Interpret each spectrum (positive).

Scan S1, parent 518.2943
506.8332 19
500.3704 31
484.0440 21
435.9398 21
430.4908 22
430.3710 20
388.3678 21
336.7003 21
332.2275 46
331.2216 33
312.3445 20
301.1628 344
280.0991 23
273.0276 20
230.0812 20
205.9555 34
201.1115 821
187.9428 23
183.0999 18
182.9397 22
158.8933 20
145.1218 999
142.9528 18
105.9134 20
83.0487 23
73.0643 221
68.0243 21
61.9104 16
Ion formula probably C25H44NO10+. Estimated probability 0.65. Retention 10.6 min.
Peak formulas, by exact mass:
- 73.0643 C4H9O+
- 145.1218 C8H17O2+
- 201.1115 C10H17O4+
- 301.1628 C15H25O6+
Candidates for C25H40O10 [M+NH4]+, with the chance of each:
- CC(C)C1OC(=O)C(C(C)C)OC(=O)C(C(C)C)OC(=O)C(C(C)C)OC(=O)C(C(C)C)OC1=O (in silico) 0.16
- none of these 0.84

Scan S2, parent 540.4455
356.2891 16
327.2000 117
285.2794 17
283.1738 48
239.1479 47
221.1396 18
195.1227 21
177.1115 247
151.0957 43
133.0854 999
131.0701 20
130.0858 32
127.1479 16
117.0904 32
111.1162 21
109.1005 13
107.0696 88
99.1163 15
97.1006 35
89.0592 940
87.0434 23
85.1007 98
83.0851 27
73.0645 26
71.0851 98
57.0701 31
Tentatively CCCCCCCCCCCCCCOCCOCCOCCOCCOCCOCCOCCO or a related isomer (C28H58O8, [M+NH4]+). Class: Organooxygen compounds. Estimated probability 0.58. Retention 10.7 min.
Peak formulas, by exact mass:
- 71.0851 C5H11+
- 85.1007 C6H13+
- 107.0696 C4H11O3+
- 151.0957 C6H15O4+
- 239.1479 C10H23O6+
- 283.1738 C12H27O7+
- 327.2000 C14H31O8+
Candidates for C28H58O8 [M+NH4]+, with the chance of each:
- CCCCCCCCCCCCCCOCCOCCOCCOCCOCCOCCOCCO 0.58
- none of these 0.42

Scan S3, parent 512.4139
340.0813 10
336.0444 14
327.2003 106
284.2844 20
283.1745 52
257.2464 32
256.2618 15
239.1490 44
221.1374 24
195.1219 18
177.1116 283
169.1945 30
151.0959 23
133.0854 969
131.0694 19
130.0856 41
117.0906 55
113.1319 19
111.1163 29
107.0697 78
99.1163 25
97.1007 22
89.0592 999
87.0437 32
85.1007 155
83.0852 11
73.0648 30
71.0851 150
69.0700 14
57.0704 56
Tentatively Dodecylheptaglycol, CCCCCCCCCCCCOCCOCCOCCOCCOCCOCCOCCO or a related isomer (C26H54O8, [M+NH4]+). Class: Organooxygen compounds. Estimated probability 0.69. Retention 11.0 min.
Peak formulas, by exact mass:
- 57.0704 C4H9+
- 71.0851 C5H11+
- 85.1007 C6H13+
- 89.0592 C4H9O2+
- 107.0697 C4H11O3+
- 117.0906 C6H13O2+
- 133.0854 C6H13O3+
- 177.1116 C8H17O4+
- 283.1745 C12H27O7+
- 327.2003 C14H31O8+ loss of C12H27N
Candidates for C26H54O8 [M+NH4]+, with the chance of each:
- Dodecylheptaglycol, CCCCCCCCCCCCOCCOCCOCCOCCOCCOCCOCCO 0.69
- none of these 0.31

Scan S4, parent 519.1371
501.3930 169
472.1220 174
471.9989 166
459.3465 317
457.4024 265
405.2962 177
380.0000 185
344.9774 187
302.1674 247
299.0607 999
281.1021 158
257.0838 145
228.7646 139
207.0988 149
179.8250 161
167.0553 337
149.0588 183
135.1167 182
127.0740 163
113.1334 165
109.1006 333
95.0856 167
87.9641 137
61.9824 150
Reads as siloxane background ion. This scan alone may not settle the call. Estimated probability 0.93. Retention 10.7 min.

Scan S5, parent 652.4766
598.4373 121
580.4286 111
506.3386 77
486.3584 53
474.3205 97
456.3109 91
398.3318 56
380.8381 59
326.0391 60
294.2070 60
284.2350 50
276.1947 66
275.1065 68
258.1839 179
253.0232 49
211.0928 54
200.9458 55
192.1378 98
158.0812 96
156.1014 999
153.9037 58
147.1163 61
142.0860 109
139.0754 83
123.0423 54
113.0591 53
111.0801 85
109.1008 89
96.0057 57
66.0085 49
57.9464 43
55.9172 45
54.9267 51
Ion formula probably C37H66NO8+. Estimated probability 0.81. Retention 10.8 min.
Peak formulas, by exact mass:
- 109.1008 C8H13+
- 111.0801 C7H11O+
- 113.0591 C6H9O2+
- 139.0754 C8H11O2+
- 142.0860 C7H12NO2+
- 147.1163 C11H15+
- 156.1014 C8H14NO2+
- 158.0812 C7H12NO3+
- 192.1378 C12H18NO+
- 258.1839 C17H24NO+
- 275.1065 C19H15O2+
- 276.1947 C17H26NO2+

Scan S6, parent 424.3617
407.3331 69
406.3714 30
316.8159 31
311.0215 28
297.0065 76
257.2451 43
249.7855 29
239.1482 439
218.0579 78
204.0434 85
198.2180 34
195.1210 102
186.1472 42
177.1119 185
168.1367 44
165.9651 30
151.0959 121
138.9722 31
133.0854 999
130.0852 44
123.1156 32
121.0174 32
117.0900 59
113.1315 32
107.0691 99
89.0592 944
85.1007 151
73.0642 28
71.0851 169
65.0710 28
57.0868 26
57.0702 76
Likely Laureth-5, CCCCCCCCCCCCOCCOCCOCCOCCOCCO or a close isomer (C22H46O6, [M+NH4]+). Class: Organooxygen compounds. Estimated probability 0.78. Retention 10.9 min.
Peak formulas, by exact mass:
- 57.0702 C4H9+
- 71.0851 C5H11+
- 85.1007 C6H13+
- 107.0691 C4H11O3+
- 117.0900 C6H13O2+
- 151.0959 C6H15O4+
- 168.1367 C10H18NO+
- 186.1472 C10H20NO2+
- 195.1210 C8H19O5+
- 239.1482 C10H23O6+ loss of C12H27N
Candidates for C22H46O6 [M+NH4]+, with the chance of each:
- Laureth-5, CCCCCCCCCCCCOCCOCCOCCOCCOCCO 0.78
- none of these 0.22

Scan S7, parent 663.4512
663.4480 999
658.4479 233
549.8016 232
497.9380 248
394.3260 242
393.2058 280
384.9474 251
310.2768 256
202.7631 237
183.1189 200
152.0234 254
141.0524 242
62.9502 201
Composition C42H64O4P+; not identified further. This scan alone may not settle the call. Retention 11.1 min.

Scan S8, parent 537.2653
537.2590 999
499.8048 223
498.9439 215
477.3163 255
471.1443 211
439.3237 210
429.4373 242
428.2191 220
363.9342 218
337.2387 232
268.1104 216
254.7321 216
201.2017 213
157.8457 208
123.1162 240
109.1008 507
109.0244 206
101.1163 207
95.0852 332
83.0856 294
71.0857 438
Ion formula probably C26H42NaO10+. This ion alone may not settle the call. Retention 10.8 min.

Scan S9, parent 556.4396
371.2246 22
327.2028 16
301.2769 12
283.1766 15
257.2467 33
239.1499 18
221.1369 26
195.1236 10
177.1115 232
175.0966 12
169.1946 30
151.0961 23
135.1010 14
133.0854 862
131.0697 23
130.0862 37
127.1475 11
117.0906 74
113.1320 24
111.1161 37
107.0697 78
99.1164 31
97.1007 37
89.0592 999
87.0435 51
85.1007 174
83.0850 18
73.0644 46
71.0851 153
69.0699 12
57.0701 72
Tentatively Octaethylene glycol monododecyl ether, CCCCCCCCCCCCOCCOCCOCCOCCOCCOCCOCCOCCO or a related isomer (C28H58O9, [M+NH4]+). Class: Organooxygen compounds. Estimated probability 0.57. Retention 11.0 min.
Peak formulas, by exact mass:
- 57.0701 C4H9+
- 71.0851 C5H11+
- 73.0644 C4H9O+
- 85.1007 C6H13+
- 87.0435 C4H7O2+
- 89.0592 C4H9O2+
- 107.0697 C4H11O3+
- 117.0906 C6H13O2+
- 133.0854 C6H13O3+
- 177.1115 C8H17O4+
Candidates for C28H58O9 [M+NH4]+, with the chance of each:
- Octaethylene glycol monododecyl ether, CCCCCCCCCCCCOCCOCCOCCOCCOCCOCCOCCOCCO 0.57
- none of these 0.43

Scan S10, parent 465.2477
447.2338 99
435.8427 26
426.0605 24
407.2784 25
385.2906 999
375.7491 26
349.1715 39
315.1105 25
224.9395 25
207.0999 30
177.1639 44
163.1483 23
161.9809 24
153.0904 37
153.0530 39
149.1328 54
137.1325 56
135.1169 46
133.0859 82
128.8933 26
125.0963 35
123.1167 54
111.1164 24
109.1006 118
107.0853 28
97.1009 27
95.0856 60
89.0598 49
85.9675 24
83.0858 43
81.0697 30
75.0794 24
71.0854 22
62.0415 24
Ion formula probably C20H42NaO8S+. Estimated probability 0.68. Retention 10.8 min.
Peak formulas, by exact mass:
- 83.0858 C6H11+
- 89.0598 C4H9O2+
- 95.0856 C7H11+
- 109.1006 C8H13+
- 123.1167 C9H15+
- 133.0859 C6H13O3+
- 135.1169 C10H15+
- 137.1325 C10H17+
- 149.1328 C11H17+
- 177.1639 C13H21+
- 385.2906 C20H42NaO5+ loss of SO3

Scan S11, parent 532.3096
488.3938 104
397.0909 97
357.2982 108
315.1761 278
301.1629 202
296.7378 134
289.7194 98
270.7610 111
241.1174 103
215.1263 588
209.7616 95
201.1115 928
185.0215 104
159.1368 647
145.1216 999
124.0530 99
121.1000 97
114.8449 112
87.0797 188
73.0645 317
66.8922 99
Ion C26H46NO10+, likely [M+NH4]+ of C26H42O10; structure open. Estimated probability 0.74. Retention 10.8 min.
Peak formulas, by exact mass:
- 73.0645 C4H9O+
- 87.0797 C5H11O+
- 121.1000 C9H13+
- 145.1216 C8H17O2+
- 159.1368 C9H19O2+
- 201.1115 C10H17O4+
- 215.1263 C11H19O4+
- 301.1629 C15H25O6+
- 357.2982 C21H41O4+ loss of C5H5NO6

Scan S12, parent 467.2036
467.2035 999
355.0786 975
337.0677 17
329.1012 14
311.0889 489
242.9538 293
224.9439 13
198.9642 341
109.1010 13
Candidate ion formulas, none certain: C19H35N2O9S+ (96% of fragment height). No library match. Retention 10.7 min.

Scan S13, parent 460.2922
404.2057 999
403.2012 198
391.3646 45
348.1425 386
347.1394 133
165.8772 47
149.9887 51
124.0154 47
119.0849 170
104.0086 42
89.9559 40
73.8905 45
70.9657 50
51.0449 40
Ion formula probably C20H46NO8S+. This ion alone may not settle the call. Much of the strong signal is not assigned to this ion. Retention 10.8 min.

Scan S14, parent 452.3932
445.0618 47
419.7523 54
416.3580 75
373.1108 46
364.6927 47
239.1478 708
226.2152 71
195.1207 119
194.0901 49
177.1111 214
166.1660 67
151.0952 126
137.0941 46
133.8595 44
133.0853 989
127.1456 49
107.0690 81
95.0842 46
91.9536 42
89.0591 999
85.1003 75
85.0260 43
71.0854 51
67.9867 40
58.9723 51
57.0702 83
Likely CCCCCCCCCCCCCCOCCOCCOCCOCCOCCO or a close isomer (C24H50O6, [M+NH4]+). Class: Organooxygen compounds. Estimated probability 0.73. Retention 10.7 min.
Peak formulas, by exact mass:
- 57.0702 C4H9+
- 71.0854 C5H11+
- 85.1003 C6H13+
- 95.0842 C7H11+
- 107.0690 C4H11O3+
- 151.0952 C6H15O4+
- 226.2152 C14H28NO+
- 239.1478 C10H23O6+
Candidates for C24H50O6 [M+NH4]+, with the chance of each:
- CCCCCCCCCCCCCCOCCOCCOCCOCCOCCO 0.73
- none of these 0.27

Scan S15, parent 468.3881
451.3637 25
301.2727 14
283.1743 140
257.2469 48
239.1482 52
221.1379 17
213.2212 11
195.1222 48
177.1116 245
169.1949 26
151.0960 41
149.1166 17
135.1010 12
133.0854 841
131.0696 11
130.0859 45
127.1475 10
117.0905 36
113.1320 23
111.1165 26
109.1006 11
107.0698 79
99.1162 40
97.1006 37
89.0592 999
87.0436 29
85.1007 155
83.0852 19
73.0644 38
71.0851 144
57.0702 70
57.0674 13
Ion C24H54NO7+, likely [M+NH4]+ of C24H50O7; structure open. Class: Organooxygen compounds. Estimated probability 0.81. Retention 10.9 min.
Peak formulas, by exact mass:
- 57.0702 C4H9+
- 71.0851 C5H11+
- 85.1007 C6H13+
- 99.1162 C7H15+
- 107.0698 C4H11O3+
- 151.0960 C6H15O4+
- 195.1222 C8H19O5+
- 239.1482 C10H23O6+
- 257.2469 C16H33O2+
- 283.1743 C12H27O7+ loss of C12H27N
Candidates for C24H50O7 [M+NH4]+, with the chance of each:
- Hexaethylene glycol monododecyl ether, CCCCCCCCCCCCOCCOCCOCCOCCOCCOCCO 0.38
- CCCCCCCCCCC(C)OCCOCCOCCOCCOCCOCCO (in silico) 0.05
- none of these 0.57

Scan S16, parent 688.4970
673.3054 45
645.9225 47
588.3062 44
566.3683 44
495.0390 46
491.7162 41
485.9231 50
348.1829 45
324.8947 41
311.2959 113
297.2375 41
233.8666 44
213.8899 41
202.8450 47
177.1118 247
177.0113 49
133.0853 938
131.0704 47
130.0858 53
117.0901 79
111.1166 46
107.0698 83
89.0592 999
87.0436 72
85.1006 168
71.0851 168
Ion formula probably C37H70NO10+. Retention 11.1 min.
Peak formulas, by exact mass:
- 71.0851 C5H11+
- 85.1006 C6H13+
- 87.0436 C4H7O2+
- 107.0698 C4H11O3+
- 111.1166 C8H15+
- 117.0901 C6H13O2+
- 131.0704 C6H11O3+

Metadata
Source given for the study: environmental samples
MS platform: LTQ Orbitrap Elite
Study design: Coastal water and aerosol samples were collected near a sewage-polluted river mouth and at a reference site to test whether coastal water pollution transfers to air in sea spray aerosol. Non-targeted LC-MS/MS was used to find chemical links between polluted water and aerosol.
Material: sea spray aerosol on filter
Data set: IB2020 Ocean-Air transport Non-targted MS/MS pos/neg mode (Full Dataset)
